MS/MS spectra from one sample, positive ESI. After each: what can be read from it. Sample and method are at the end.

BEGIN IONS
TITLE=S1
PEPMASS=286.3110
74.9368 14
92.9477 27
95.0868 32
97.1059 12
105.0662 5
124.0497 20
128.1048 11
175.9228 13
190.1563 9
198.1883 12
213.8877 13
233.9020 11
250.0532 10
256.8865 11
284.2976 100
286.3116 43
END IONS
Tentative composition C18H40NO+. RT 264 s.

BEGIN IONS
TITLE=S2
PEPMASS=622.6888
85.1021 13 C6H13+
107.0838 11
184.0755 26
212.2447 9
254.2838 74 C17H36N+
255.2845 11
264.2743 12
268.2971 12
282.3172 100 C19H40N+
283.3224 16
296.3342 54 C20H42N+
297.3311 13
352.4061 13
464.5199 21 C32H66N+
468.5270 11
492.5542 73 C34H70N+
493.5499 15
494.5739 19
510.5678 31
511.5766 13
520.5809 23 C36H74N+
534.6031 21 C37H76N+ loss of C5H12O
END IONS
Composition C42H88NO+; not identified further. This scan alone may not settle the call. Estimated probability 0.91. RT 463 s.

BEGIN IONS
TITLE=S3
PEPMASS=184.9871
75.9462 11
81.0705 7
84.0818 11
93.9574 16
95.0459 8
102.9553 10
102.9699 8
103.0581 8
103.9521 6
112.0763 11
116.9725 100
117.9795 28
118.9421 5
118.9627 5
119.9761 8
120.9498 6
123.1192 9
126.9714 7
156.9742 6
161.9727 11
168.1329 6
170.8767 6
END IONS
Likely inorganic or metal-containing ion. This scan alone may not settle the call. Estimated probability 0.77. RT 17 s.

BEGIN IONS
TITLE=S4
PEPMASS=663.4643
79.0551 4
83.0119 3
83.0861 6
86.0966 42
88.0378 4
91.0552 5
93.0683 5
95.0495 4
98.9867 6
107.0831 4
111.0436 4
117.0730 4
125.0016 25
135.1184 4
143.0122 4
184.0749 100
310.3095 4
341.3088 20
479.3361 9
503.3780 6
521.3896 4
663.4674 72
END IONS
Small ions: 86.0966 C5H12N+, 83.0861 C6H11+. RT 209 s.

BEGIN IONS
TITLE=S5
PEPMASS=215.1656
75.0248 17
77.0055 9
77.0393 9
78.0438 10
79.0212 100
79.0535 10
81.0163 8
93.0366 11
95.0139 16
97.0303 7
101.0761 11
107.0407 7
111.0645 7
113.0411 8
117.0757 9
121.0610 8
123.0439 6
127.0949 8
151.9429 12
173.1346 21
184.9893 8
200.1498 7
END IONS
Not annotated. RT 167 s.

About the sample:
Acquired on: maXis
Run details: run type: blank
Project: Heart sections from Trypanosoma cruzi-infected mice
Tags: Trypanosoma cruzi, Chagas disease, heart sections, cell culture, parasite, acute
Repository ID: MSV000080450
